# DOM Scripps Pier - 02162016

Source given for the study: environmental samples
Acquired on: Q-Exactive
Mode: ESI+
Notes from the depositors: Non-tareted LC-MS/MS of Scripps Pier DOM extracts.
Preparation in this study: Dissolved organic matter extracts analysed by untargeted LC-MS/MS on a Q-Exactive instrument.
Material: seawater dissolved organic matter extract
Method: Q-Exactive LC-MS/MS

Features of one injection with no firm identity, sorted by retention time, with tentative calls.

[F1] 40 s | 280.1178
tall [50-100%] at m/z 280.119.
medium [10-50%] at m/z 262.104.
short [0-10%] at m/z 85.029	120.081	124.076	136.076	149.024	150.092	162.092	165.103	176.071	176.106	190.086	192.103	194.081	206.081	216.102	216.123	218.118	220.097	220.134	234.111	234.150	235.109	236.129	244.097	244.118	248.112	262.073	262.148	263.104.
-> Ion formula probably C14H18NO5+. Estimated probability 0.83.
Annotated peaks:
  280.119: C14H18NO5+ (precursor)
  244.097: C14H14NO3+ loss of 2 H2O
  236.129: C13H18NO3+ loss of CO2
  220.097: C12H14NO3+ loss of C2H4O2
  218.118: C13H16NO2+ loss of CH2O3
  216.102: C13H14NO2+ loss of CH2O2 + H2O
  206.081: C11H12NO3+ loss of C3H6O2
  194.081: C10H12NO3+ loss of C4H6O2
  192.103: C11H14NO2+ loss of C3H4O3
  190.086: C11H12NO2+ loss of C3H6O3
  176.106: C11H14NO+
  176.071: C10H10NO2+
  162.092: C10H12NO+
  150.092: C9H12NO+
  149.024: C8H5O3+
  136.076: C8H10NO+
  124.076: C7H10NO+
  120.081: C8H10N+
  85.029: C4H5O2+

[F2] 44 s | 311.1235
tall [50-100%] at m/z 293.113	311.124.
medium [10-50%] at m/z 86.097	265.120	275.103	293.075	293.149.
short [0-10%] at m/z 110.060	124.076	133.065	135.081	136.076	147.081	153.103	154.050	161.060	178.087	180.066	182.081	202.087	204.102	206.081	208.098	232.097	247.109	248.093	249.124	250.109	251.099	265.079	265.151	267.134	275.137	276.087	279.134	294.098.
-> Ion C14H19N2O6+, likely [M+H]+ of C14H18N2O6; structure open. Estimated probability 0.84.
Annotated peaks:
  311.124: C14H19N2O6+ (precursor)
  294.098: C14H16NO6+ loss of NH3
  293.113: C14H17N2O5+ loss of H2O
  276.087: C14H14NO5+ loss of H2O + NH3
  275.103: C14H15N2O4+ loss of 2 H2O
  267.134: C13H19N2O4+ loss of CO2
  265.120: C13H17N2O4+ loss of CH2O2
  250.109: C13H16NO4+ loss of CH3NO2
  249.124: C13H17N2O3+ loss of CH2O3
  248.093: C13H14NO4+ loss of CH5NO2
  247.109: C13H15N2O3+ loss of CH2O2 + H2O
  232.097: C13H14NO3+ loss of CH5NO3
  206.081: C11H12NO3+
  204.102: C12H14NO2+
  202.087: C12H12NO2+
  182.081: C9H12NO3+
  180.066: C9H10NO3+
  178.087: C10H12NO2+
  161.060: C10H9O2+
  154.050: C7H8NO3+
  153.103: C8H13N2O+
  147.081: C10H11O+
  136.076: C8H10NO+
  135.081: C9H11O+
  133.065: C9H9O+
  124.076: C7H10NO+
  110.060: C6H8NO+
  86.097: C5H12N+

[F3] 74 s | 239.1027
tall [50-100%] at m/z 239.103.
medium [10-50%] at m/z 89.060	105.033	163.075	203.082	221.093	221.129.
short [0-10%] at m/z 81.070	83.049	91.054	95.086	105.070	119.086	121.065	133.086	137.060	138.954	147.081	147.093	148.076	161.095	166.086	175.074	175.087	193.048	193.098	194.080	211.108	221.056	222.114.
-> Ion C11H15N2O4+, likely [M+H]+ of C11H14N2O4; structure open. Estimated probability 0.87.
Possible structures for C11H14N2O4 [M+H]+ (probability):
  0.15 O=C(O)CCCc1cnc(CCC(=O)O)cn1 (in silico)
  0.04 3-[5-(2-carboxyethyl)-6-methylpyrazin-2-yl]propanoic acid, Cc1nc(CCC(=O)O)cnc1CCC(=O)O
  0.81 other
Annotated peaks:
  239.103: C11H15N2O4+ (precursor)
  221.093: C11H13N2O3+ loss of H2O
  211.108: C10H15N2O3+ loss of CO
  203.082: C11H11N2O2+ loss of 2 H2O
  193.098: C10H13N2O2+ loss of CH2O2
  175.087: C10H11N2O+ loss of CH2O2 + H2O
  166.086: C9H12NO2+ loss of C2H3NO2
  148.076: C9H10NO+ loss of C2H5NO3
  147.093: C9H11N2+ loss of C2H4O4
  147.081: C10H11O+ loss of CH4N2O3
  137.060: C8H9O2+
  121.065: C8H9O+
  119.086: C9H11+
  105.070: C8H9+
  105.033: C7H5O+
  95.086: C7H11+
  91.054: C7H7+
  89.060: C4H9O2+
  83.049: C5H7O+
  81.070: C6H9+
